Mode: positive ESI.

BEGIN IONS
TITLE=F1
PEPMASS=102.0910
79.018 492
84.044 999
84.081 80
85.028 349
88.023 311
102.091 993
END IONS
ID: Ion formula C5H12NO+; adduct and structure open. It comes off at 1.4 min.

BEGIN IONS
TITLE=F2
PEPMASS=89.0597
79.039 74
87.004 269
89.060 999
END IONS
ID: Ion formula C4H9O2+; adduct and structure open. This scan alone may not settle the call. It comes off at 1.4 min.

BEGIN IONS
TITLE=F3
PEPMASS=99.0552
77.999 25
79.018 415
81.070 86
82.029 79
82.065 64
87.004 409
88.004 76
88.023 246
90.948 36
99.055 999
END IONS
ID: Ion formula C4H7N2O+; adduct and structure open. This scan alone may not settle the call. It comes off at 1.4 min.

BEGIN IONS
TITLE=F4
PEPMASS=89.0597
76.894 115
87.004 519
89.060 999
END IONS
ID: Ion formula probably C4H9O2+. This scan alone may not settle the call. It comes off at 1.5 min.

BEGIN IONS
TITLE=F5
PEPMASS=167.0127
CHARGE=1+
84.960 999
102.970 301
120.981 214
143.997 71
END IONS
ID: Likely inorganic or metal-containing ion. It comes off at 1.5 min.

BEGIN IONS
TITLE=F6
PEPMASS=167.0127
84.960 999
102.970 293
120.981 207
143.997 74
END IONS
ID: Likely inorganic or metal-containing ion. It comes off at 1.4 min.

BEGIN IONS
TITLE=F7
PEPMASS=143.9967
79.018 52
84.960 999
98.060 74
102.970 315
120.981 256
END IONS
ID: Probably not a sample metabolite as such: calcium adduct ion, CaC3H6NO3+. It comes off at 1.5 min.

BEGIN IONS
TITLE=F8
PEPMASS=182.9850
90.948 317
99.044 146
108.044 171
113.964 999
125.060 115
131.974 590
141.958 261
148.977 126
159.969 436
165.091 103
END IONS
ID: Probably not a sample metabolite as such: iron adduct ion, FeC5H7N2O2+. It comes off at 1.4 min.

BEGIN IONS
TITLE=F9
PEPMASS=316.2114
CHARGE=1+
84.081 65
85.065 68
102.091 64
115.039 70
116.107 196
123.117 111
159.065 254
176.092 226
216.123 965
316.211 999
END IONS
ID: [M+H]+ of C16H29NO5; best candidate, uncertain: COC(=O)CCC(=O)OCCN1C(C)(C)CC(O)CC1(C)C. It comes off at 1.4 min.
Structure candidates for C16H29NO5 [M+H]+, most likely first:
- COC(=O)CCC(=O)OCCN1C(C)(C)CC(O)CC1(C)C, p=0.67
- C=C(CC(=O)OC)OOCCN1C(C)(C)CC(O)CC1(C)C, p=0.07
- COC(=O)CCC(=O)OCCN1C(C)(C)CCC(O)C1(C)C, p=0.03
- none of these, p=0.23
Fragment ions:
- 84.081 C5H10N+
- 85.065 C5H9O+
- 102.091 C5H12NO+
- 115.039 C5H7O3+
- 116.107 C6H14NO+
- 123.117 C9H15+
- 159.065 C7H11O4+
- 176.092 C7H14NO4+
- 216.123 C10H18NO4+
- 316.211 precursor

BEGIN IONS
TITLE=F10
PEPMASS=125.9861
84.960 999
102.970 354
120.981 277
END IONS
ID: Probably not a sample metabolite as such: calcium adduct ion, CaC3H4NO2+. It comes off at 1.4 min.

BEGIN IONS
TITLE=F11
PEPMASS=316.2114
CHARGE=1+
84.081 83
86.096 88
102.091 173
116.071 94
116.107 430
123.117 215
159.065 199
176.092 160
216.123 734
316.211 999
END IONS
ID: [M+H]+ of C16H29NO5; best candidate, uncertain: COC(=O)CCC(=O)OCCN1C(C)(C)CC(O)CC1(C)C. It comes off at 1.5 min.
Structure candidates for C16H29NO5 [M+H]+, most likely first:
- COC(=O)CCC(=O)OCCN1C(C)(C)CC(O)CC1(C)C, p=0.67
- C=C(CC(=O)OC)OOCCN1C(C)(C)CC(O)CC1(C)C, p=0.07
- COC(=O)CCC(=O)OCCN1C(C)(C)CCC(O)C1(C)C, p=0.03
- none of these, p=0.23
Fragment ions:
- 84.081 C5H10N+
- 86.096 C5H12N+
- 102.091 C5H12NO+
- 116.071 C5H10NO2+
- 116.107 C6H14NO+
- 123.117 C9H15+
- 159.065 C7H11O4+
- 176.092 C7H14NO4+
- 216.123 C10H18NO4+
- 316.211 precursor

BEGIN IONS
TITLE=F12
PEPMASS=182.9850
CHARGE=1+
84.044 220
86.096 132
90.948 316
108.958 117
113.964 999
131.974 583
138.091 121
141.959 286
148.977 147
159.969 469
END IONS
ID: Probably not a sample metabolite as such: iron adduct ion, FeC5H7N2O2+. It comes off at 1.6 min.

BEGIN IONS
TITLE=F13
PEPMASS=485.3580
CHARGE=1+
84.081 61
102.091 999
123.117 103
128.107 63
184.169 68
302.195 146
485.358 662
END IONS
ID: [M+H]+ of C26H48N2O6, probably CC1(C)CC(OC(=O)CCC(=O)OC2CC(C)(C)N(CCO)C(C)(C)C2)CC(C)(C)N1CCO. It comes off at 1.4 min.
Structure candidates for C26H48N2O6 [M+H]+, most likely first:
- CC1(C)CC(OC(=O)CCC(=O)OC2CC(C)(C)N(CCO)C(C)(C)C2)CC(C)(C)N1CCO, p=0.72
- CCON1C(C)(C)CC(OC(=O)CCC(=O)OC2CC(C)(C)N(OCC)C(C)(C)C2)CC1(C)C, p=0.04
- none of these, p=0.24
Fragment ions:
- 84.081 C5H10N+ tetrahydropyridinium (piperidine type)
- 102.091 C5H12NO+
- 123.117 C9H15+
- 128.107 C7H14NO+
- 184.169 C11H22NO+ from *C1CC(C)(C)N(CCO)C(C)(C)C1
- 302.195 C15H28NO5+ from *OC(=O)CCC(=O)OC1CC(C)(C)N(CCO)C(C)(C)C1
- 485.358 precursor

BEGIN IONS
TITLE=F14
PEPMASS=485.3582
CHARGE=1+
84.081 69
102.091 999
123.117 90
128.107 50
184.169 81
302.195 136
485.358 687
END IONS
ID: [M+H]+ of C26H48N2O6, probably CC1(C)CC(OC(=O)CCC(=O)OC2CC(C)(C)N(CCO)C(C)(C)C2)CC(C)(C)N1CCO. It comes off at 1.5 min.
Structure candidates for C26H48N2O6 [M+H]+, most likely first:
- CC1(C)CC(OC(=O)CCC(=O)OC2CC(C)(C)N(CCO)C(C)(C)C2)CC(C)(C)N1CCO, p=0.72
- CCON1C(C)(C)CC(OC(=O)CCC(=O)OC2CC(C)(C)N(OCC)C(C)(C)C2)CC1(C)C, p=0.04
- none of these, p=0.24
Fragment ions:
- 84.081 C5H10N+ tetrahydropyridinium (piperidine type)
- 102.091 C5H12NO+
- 123.117 C9H15+
- 128.107 C7H14NO+
- 184.169 C11H22NO+ from *C1CC(C)(C)N(CCO)C(C)(C)C1
- 302.195 C15H28NO5+ from *OC(=O)CCC(=O)OC1CC(C)(C)N(CCO)C(C)(C)C1
- 485.358 precursor

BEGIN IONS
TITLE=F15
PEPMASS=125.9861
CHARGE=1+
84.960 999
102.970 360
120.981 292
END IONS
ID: Probably not a sample metabolite as such: calcium adduct ion, CaC3H4NO2+. It comes off at 1.5 min.

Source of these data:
Sample origin: Homo sapiens
MS platform: Q Exactive
Study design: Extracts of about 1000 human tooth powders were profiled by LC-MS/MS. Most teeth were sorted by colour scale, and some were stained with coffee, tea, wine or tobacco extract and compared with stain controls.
Material: tooth powder
Clinical group: no disease reported
Method: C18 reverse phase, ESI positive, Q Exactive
Extract: methanol-water (1:1)
Study: phase2 1000 teeth
